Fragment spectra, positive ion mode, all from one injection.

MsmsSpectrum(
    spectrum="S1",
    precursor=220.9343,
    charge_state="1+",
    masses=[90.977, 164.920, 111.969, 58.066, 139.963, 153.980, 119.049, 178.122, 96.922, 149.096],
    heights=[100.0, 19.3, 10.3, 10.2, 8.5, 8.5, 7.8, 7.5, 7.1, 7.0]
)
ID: Likely inorganic or metal-containing ion. (p = 0.80). RT 184 s.

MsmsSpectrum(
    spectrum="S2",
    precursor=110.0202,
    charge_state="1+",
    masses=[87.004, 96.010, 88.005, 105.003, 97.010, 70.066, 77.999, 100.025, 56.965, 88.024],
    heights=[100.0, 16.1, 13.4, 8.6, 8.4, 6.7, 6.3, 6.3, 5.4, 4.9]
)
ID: Likely magnesium adduct ion: MgC2H4N3O+. (p = 0.91). RT 175 s.

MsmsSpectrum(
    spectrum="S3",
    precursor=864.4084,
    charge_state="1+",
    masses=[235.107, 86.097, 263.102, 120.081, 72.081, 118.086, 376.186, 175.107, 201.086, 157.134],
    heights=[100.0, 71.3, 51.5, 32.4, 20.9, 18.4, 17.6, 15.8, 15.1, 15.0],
    label=["C12H15N2O3+", "C5H12N+", "C13H15N2O4+", "C8H10N+", "C4H10N+", "C5H12NO2+", "C19H26N3O5+", "C7H15N2O3+", "C8H13N2O4+", "C8H17N2O+"]
)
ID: Likely formula C38H57N9O14 ([M+H]+, ion C38H58N9O14+). (p = 0.74). RT 172 s.
Possible structures for C38H57N9O14 [M+H]+ (probability): CC(C)CC(NC(=O)C(Cc1ccccc1)NC(=O)C(N)CC(=O)O)C(=O)NC(C)C(=O)NC(CCC(=O)O)C(=O)NCC(=O)NCC(=O)NCC(=O)NC(C(=O)O)C(C)C (in silico): 0.17; other: 0.83

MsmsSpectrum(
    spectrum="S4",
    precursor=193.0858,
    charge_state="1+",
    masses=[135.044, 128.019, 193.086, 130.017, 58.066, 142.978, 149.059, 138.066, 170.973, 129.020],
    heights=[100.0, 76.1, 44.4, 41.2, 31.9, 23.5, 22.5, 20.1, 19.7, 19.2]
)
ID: Tentative composition C11H13O3+. May be an in-source fragment. Much of the strong signal is not assigned to this ion. RT 171 s.

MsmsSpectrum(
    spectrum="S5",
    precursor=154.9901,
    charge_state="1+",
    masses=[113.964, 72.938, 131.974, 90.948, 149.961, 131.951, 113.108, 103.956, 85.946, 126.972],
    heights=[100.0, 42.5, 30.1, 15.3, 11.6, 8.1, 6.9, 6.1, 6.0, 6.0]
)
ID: Likely inorganic or metal-containing ion. (p = 0.80). RT 171 s.

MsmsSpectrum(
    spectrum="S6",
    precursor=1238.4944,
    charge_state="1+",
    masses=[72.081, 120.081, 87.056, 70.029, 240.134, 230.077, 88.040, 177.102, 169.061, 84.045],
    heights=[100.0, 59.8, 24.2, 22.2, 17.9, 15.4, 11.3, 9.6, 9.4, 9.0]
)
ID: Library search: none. No formula scored well. Low-mass fragments fit 169.061 C7H9N2O3+, 120.081 C8H10N+, 88.040 C3H6NO2+, 87.056 C3H7N2O+, 84.045 C4H6NO+. Possible markers: 120.081 (phenylalanine immonium). RT 187 s.

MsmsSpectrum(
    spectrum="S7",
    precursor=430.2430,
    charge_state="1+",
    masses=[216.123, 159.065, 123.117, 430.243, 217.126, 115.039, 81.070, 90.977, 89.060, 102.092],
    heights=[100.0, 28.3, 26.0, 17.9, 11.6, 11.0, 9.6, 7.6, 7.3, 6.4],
    label=["C10H18NO4+", "C7H11O4+ from *CCOC(=O)CCC(=O)OC", "C9H15+", "C21H36NO8+ (precursor)", "", "C5H7O3+ from *C(=O)CCC(=O)OC", "C6H9+", "", "C4H9O2+ from *CCC(=O)OC", "C5H12NO+"]
)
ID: [M+H]+ of C21H35NO8, probably COC(=O)CCC(=O)OCCN1C(C)(C)CC(OC(=O)CCC(=O)OC)CC1(C)C. Likely class: Carboxylic acids and derivatives. (p = 0.77). RT 173 s.
Possible structures for C21H35NO8 [M+H]+ (probability): COC(=O)CCC(=O)OCCN1C(C)(C)CC(OC(=O)CCC(=O)OC)CC1(C)C: 0.77; other: 0.23

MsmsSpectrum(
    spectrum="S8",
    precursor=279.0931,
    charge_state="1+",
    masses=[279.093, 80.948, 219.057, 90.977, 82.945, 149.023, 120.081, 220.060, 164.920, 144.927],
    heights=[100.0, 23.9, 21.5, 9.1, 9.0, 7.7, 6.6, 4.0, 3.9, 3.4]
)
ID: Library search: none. No formula scored well. Low-mass fragments fit 120.081 C8H10N+. Possible markers: 120.081 (phenylalanine immonium). RT 183 s.

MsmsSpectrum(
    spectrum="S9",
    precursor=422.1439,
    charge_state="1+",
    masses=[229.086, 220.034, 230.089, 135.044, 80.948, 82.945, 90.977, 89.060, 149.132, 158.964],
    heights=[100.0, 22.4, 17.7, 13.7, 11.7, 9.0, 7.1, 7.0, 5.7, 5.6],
    label=["C14H13O3+ (loss of C6H11NO6)", "", "", "C8H7O2+", "", "", "", "C4H9O2+", "C11H17+", ""]
)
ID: Tentative composition C20H24NO9+. This ion alone may not settle the call. (p = 0.81). RT 182 s.

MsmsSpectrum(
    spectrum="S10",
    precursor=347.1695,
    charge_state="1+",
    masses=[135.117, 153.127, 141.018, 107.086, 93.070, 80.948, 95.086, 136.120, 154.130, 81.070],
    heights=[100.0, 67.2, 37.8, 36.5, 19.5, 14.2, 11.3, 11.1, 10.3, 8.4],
    label=["C10H15+", "C10H17O+ (loss of C6H10O7)", "C6H5O4+", "C8H11+", "C7H9+", "", "C7H11+", "", "", "C6H9+"]
)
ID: Likely formula C16H26O8 ([M+H]+, ion C16H27O8+). (p = 0.84). RT 180 s.

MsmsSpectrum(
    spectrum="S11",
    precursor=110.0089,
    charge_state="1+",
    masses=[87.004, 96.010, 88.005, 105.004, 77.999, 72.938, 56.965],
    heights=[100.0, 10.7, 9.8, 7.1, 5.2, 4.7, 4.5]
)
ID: Likely magnesium adduct ion: MgC3H4NO2+. (p = 0.94). RT 170 s.

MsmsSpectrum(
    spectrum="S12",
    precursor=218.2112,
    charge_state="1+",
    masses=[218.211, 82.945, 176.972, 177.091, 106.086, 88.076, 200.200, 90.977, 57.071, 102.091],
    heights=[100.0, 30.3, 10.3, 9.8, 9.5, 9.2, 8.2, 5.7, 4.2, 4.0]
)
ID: Ion formula C12H28NO2+; adduct and structure open. RT 184 s.

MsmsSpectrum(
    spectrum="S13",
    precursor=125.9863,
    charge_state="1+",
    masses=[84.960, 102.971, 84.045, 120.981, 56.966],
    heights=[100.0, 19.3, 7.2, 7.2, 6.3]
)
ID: Likely calcium adduct ion: CaC3H4NO2+. (p = 0.65). RT 177 s.

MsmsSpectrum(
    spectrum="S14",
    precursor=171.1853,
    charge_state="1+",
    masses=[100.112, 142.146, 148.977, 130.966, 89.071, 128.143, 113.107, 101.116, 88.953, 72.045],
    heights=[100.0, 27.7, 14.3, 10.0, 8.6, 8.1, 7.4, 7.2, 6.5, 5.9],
    label=["C6H14N+ (loss of C4H9N)", "", "", "", "", "C8H18N+ (loss of C2H5N)", "C6H13N2+ (loss of C4H10)", "", "", ""]
)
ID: Likely formula C10H22N2 ([M+H]+, ion C10H23N2+). (p = 0.89). RT 180 s.
Possible structures for C10H22N2 [M+H]+ (probability): N,N,N',N'-tetraethylethene-1,2-diamine, CCN(C=CN(CC)CC)CC: 0.17; other: 0.83

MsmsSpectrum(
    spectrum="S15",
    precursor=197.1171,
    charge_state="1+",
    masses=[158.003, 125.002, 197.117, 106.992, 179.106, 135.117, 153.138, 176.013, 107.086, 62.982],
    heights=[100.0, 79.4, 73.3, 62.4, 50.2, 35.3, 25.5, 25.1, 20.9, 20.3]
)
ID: Ion formula C11H17O3+; adduct and structure open. Much of the strong signal is not assigned to this ion. RT 169 s.

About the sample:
Organism: Homo sapiens
Instrument: Q Exactive
Material: blood plasma
Project: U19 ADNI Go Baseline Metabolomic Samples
Tags: plasma
MassIVE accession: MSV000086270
